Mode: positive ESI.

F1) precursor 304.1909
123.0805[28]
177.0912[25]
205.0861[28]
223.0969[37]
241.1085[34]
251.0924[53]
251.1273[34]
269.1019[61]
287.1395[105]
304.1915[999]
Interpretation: Ion formula probably C18H26NO3+. RT = 209 s

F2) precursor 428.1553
301.1075[402] <C17H17O5+>
329.1333[375]
347.1133[630] <C18H19O7+>
357.1336[381]
365.1239[498] <C18H21O8+>
375.1046[740]
375.1503[437]
393.1144[999]
393.1570[433]
411.1261[495]
Interpretation: Likely formula C19H22O10 ([M+NH4]+, ion C19H26NO10+). Confidence 0.89. RT = 210 s

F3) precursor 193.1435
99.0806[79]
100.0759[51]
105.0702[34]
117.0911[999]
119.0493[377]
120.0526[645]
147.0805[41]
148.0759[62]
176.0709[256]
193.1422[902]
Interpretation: Likely formula C9H20O4 ([M+H]+, ion C9H21O4+). RT = 212 s

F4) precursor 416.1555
210.1491[327] <C12H20NO2+>
317.1025[453] <C17H17O6+>
317.1387[367]
335.1130[592] <C17H19O7+>
345.0971[326] <C18H17O7+>
353.1241[373] <C17H21O8+>
363.1078[705] <C18H19O8+>
363.1456[337]
381.1165[999]
399.1285[404] <C18H23O10+>
Interpretation: The ion is C18H26NO10+. Confidence 1.00. RT = 212 s

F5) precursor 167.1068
81.0702[229] <C6H9+>
84.9599[999]
85.0650[303] <C5H9O+>
102.9703[245]
107.0857[554] <C8H11+>
109.0649[780] <C7H9O+>
121.1013[236] <C9H13+>
125.0962[288] <C8H13O+>
149.0963[283] <C10H13O+>
167.1068[411] <precursor>
Interpretation: Likely formula C10H14O2 ([M+H]+, ion C10H15O2+). Confidence 0.84. RT = 213 s

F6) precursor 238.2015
89.0599[113] <C4H9O2+>
107.0704[164] <C4H11O3+>
115.0755[72] <C6H11O2+>
117.0911[810] <C6H13O2+>
135.1017[48] <C6H15O3+>
175.1334[79] <C9H19O3+>
193.1437[999] <C9H21O4+>
220.0612[51]
220.0979[56]
220.1334[103]
Interpretation: Ion formula probably C11H28NO4+. Confidence 0.66. RT = 214 s

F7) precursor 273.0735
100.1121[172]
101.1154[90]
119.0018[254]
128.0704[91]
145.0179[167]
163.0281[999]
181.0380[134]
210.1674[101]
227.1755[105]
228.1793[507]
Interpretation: Unknown. RT = 217 s

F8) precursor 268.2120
87.0442[845] <C4H7O2+>
89.0599[999] <C4H9O2+>
117.0912[172] <C6H13O2+>
131.0705[490] <C6H11O3+>
133.0861[462] <C6H13O3+>
175.0972[220]
223.1548[432] <C10H23O5+>
250.1076[351]
250.1441[246]
251.1508[201]
Interpretation: Likely formula C12H26O5 ([M+NH4]+, ion C12H30NO5+). Confidence 0.83. RT = 218 s

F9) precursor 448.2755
87.0443[999] <C4H7O2+>
89.0599[192] <C4H9O2+>
95.0493[61] <C6H7O+>
113.0599[144] <C6H9O2+>
131.0705[176] <C6H11O3+>
133.0861[105] <C6H13O3+>
157.0862[34]
175.0967[47] <C8H15O4+>
219.1232[53] <C10H19O5+>
395.2280[49] <C18H35O9+>
Interpretation: Ion formula probably C18H42NO11+. Confidence 0.66. RT = 219 s

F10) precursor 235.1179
83.0494[134] <C5H7O+>
89.0599[73] <C4H9O2+>
101.0599[329] <C5H9O2+>
111.0442[526] <C6H7O2+>
129.0547[257] <C6H9O3+>
147.0653[79] <C6H11O4+>
155.0704[583] <C8H11O3+>
173.0811[999] <C8H13O4+>
199.0966[73] <C10H15O4+>
217.1074[557] <C10H17O5+>
Interpretation: [M+H]+ of C10H18O6; best candidate, uncertain: 6-[2-(2-hydroxyethoxy)ethoxy]-6-oxohexanoic acid, O=C(O)CCCCC(=O)OCCOCCO. Class: Hydroxy acids and derivatives. Confidence 0.53. RT = 222 s.
Possible structures for C10H18O6 [M+H]+ (probability): 6-[2-(2-hydroxyethoxy)ethoxy]-6-oxohexanoic acid, O=C(O)CCCCC(=O)OCCOCCO 53% | bis(2-hydroxyethyl) hexanedioate, O=C(CCCCC(=O)OCCO)OCCO 18% | none of these 29%

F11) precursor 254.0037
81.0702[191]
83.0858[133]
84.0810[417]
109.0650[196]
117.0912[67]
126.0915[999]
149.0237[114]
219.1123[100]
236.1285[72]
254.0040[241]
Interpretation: Unassigned. RT = 225 s

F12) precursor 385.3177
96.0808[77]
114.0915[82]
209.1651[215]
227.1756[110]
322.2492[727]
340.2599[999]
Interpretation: Losses from the precursor: C2H7N to 340.2599. Candidate ion formulas, none certain: C20H41N4O3+ 0.73. The first would be C20H40N4O3 as [M+H]+. Assuming C20H41N4O3+: assigned ions: 340.2599 C18H34N3O3+, 322.2492 C18H32N3O2+, 227.1756 C12H23N2O2+, 209.1651 C12H21N2O+, 114.0915 C6H12NO+, 96.0808 C6H10N+. RT = 226 s

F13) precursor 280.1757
85.0286[999] <C4H5O2+>
91.0544[92] <C7H7+>
188.1068[105]
189.1107[102]
216.1020[91]
217.1065[221] <C10H17O5+>
221.0804[149]
234.1113[180]
262.1068[240]
262.1457[220]
Interpretation: Likely formula C12H22O6 ([M+NH4]+, ion C12H26NO6+). This scan alone may not settle the call. Confidence 0.75. RT = 228 s

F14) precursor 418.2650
87.0443[999] <C4H7O2+>
89.0599[193] <C4H9O2+>
113.0597[143] <C6H9O2+>
131.0706[148] <C6H11O3+>
133.0862[116] <C6H13O3+>
319.1179[149]
337.1285[186]
347.1120[144]
365.1232[244]
383.1359[199]
Interpretation: Ion formula probably C17H40NO10+. Confidence 0.52. RT = 229 s

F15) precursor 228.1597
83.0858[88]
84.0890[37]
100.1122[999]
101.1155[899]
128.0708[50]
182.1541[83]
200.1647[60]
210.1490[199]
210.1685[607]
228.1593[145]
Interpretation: The ion is C12H22NO3+. This ion alone may not settle the call. RT = 229 s

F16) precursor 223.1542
89.0597[167] <C4H9O2+>
95.0492[203] <C6H7O+>
103.0755[999] <C5H11O2+>
107.0856[166] <C8H11+>
109.0649[282] <C7H9O+>
123.0805[287] <C8H11O+>
147.0807[216]
149.0235[222]
163.1118[311]
205.1217[379]
Interpretation: Tentatively Tetraglyme, COCCOCCOCCOCCOC or a related isomer (C10H22O5, [M+H]+). Confidence 0.55. RT = 230 s

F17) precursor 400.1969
99.0441[353] <C5H7O2+>
301.1074[513] <C17H17O5+>
301.1433[287] <C18H21O4+>
319.1180[716] <C17H19O6+>
337.1294[443] <C17H21O7+>
347.1122[745]
347.1500[461] <C19H23O6+>
365.1233[999]
365.1611[302] <C19H25O7+>
383.1326[610]
Interpretation: Likely formula C19H26O8 ([M+NH4]+, ion C19H30NO8+). Confidence 0.94. RT = 232 s

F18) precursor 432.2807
87.0442[61] <C4H7O2+>
89.0599[999] <C4H9O2+ (*CCOCCO)>
133.0860[723] <C6H13O3+ (*CCOCCOCCO)>
177.1123[178] <C8H17O4+ (*CCOCCOCCOCCO)>
221.1386[36]
415.2543[208] <C18H39O10+>
Interpretation: Likely Nonaethylene glycol, OCCOCCOCCOCCOCCOCCOCCOCCOCCO (C18H38O10, [M+NH4]+). Class: Organooxygen compounds. Confidence 0.88. RT = 235 s.
Possible structures for C18H38O10 [M+NH4]+ (probability): Nonaethylene glycol, OCCOCCOCCOCCOCCOCCOCCOCCOCCO 88% | none of these 12%

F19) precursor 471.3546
100.1122[271] <C6H14N+>
128.0707[25] <C6H10NO2+>
182.1541[45] <C11H20NO+>
209.1651[135] <C12H21N2O+>
210.1491[195] <C12H20NO2+>
227.1757[45] <C12H23N2O2+>
228.1600[45] <C12H22NO3+>
245.1863[42] <C12H25N2O3+>
453.3423[104] <C24H45N4O4+>
471.3546[999] <precursor>
Interpretation: Tentatively NCCCCCCNC(=O)CCCCC(=O)NCCCCCCNC(=O)CCCCC(=O)O or a related isomer (C24H46N4O5, [M+H]+). Confidence 0.52. RT = 235 s.
Possible structures for C24H46N4O5 [M+H]+ (probability): NCCCCCCNC(=O)CCCCC(=O)NCCCCCCNC(=O)CCCCC(=O)O 40% | none of these 60%

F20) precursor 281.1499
124.0762[113] <C7H10NO+>
190.1228[87] <C12H16NO+>
208.1334[102] <C12H18NO2+>
218.1175[125] <C13H16NO2+>
220.1340[90] <C13H18NO2+>
236.1279[181] <C13H18NO3+>
253.1550[102] <C13H21N2O3+>
263.1414[282]
264.1231[260] <C14H18NO4+>
281.1493[999] <precursor>
Interpretation: The ion is C14H21N2O4+. Confidence 0.91. RT = 236 s

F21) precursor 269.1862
83.0858[74] <C6H11+>
100.1122[472] <C6H14N+>
142.1228[999] <C8H16NO+>
182.1541[75] <C11H20NO+>
210.1491[248] <C12H20NO2+>
228.1597[101] <C12H22NO3+>
269.1865[259] <precursor>
Interpretation: Ion formula probably C14H25N2O3+. This scan alone may not settle the call. Confidence 0.74. RT = 237 s

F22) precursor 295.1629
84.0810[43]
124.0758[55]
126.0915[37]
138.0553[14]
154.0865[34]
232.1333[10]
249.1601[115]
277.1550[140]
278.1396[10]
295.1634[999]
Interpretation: The ion is C13H24N2NaO4+. This ion alone may not settle the call. RT = 238 s

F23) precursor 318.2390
96.0809[37]
111.0442[63] <C6H7O2+>
114.0915[999] <C6H12NO+>
128.0709[40] <C6H10NO2+>
131.1179[43] <C6H15N2O+>
206.1181[47]
224.1288[85]
241.1550[365] <C12H21N2O3+>
273.1813[530] <C13H25N2O4+>
283.1180[45]
Interpretation: Likely formula C15H28N2O4 ([M+NH4]+, ion C15H32N3O4+). Confidence 0.75. RT = 239 s

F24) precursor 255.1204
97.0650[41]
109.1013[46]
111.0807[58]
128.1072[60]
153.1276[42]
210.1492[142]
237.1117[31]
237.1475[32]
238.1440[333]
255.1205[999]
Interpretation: The ion is C11H20NaO5+. This ion alone may not settle the call. RT = 240 s

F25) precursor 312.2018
87.0442[999] <C4H7O2+>
89.0598[786] <C4H9O2+>
100.1122[911]
131.0704[299] <C6H11O3+>
133.0861[518] <C6H13O3+>
168.1383[316] <C10H18NO+>
175.0964[296]
196.1335[561] <C11H18NO2+>
294.0974[584]
295.1140[289]
Interpretation: Ion formula probably C13H30NO7+. Confidence 0.84. RT = 240 s

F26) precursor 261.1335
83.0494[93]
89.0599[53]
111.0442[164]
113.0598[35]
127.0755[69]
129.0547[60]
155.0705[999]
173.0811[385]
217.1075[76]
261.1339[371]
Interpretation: Likely magnesium adduct ion: MgC12H19N3O2+. Confidence 0.65. RT = 241 s

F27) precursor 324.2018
110.0601[125]
151.0966[195] <C6H15O4+>
155.0704[317] <C8H11O3+>
173.0809[547] <C8H13O4+>
180.1386[125] <C11H18NO+>
261.1338[999] <C12H21O6+>
306.0978[89]
306.1350[188]
306.1716[81]
307.1998[87]
Interpretation: Tentatively 6-[2-[2-(2-ethoxyethoxy)ethoxy]ethoxy]-6-oxohexanoic acid, CCOCCOCCOCCOC(=O)CCCCC(=O)O or a related isomer (C14H26O7, [M+NH4]+). Confidence 0.50. RT = 241 s

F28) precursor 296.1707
89.0599[96] <C4H9O2+>
101.0599[42] <C5H9O2+>
111.0442[104] <C6H7O2+>
129.0548[44] <C6H9O3+>
133.0860[36]
151.0967[217] <C6H15O4+>
155.0705[403] <C8H11O3+>
173.0811[999]
217.1071[42] <C10H17O5+>
261.1337[691] <C12H21O6+>
Interpretation: The ion is C12H26NO7+. Confidence 0.99. RT = 242 s

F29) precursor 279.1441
83.0494[78] <C5H7O+>
89.0598[136] <C4H9O2+>
101.0598[81] <C5H9O2+>
111.0442[164] <C6H7O2+>
129.0547[55] <C6H9O3+>
151.0966[163] <C6H15O4+>
155.0704[601]
173.0811[999] <C8H13O4+>
217.1065[44] <C10H17O5+>
261.1341[325] <C12H21O6+>
Interpretation: Tentatively 6-[2-[2-(2-hydroxyethoxy)ethoxy]ethoxy]-6-oxohexanoic acid, O=C(O)CCCCC(=O)OCCOCCOCCO or a related isomer (C12H22O7, [M+H]+). Confidence 0.51. RT = 242 s.
Possible structures for C12H22O7 [M+H]+ (probability): 6-[2-[2-(2-hydroxyethoxy)ethoxy]ethoxy]-6-oxohexanoic acid, O=C(O)CCCCC(=O)OCCOCCOCCO 27% | none of these 73%

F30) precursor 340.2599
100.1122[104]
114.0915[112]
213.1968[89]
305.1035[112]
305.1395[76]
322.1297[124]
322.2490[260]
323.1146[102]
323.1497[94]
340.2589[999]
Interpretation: The ion is C18H34N3O3+. This scan alone may not settle the call. RT = 243 s

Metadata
Source given for the study: environmental samples
Mass spectrometer: Q Exactive
Setting: coral reef
Material: reef water dissolved organic matter
Study: Moorea2021 Diel PearlJam Recharge
Tags: Coral reefs, DOM
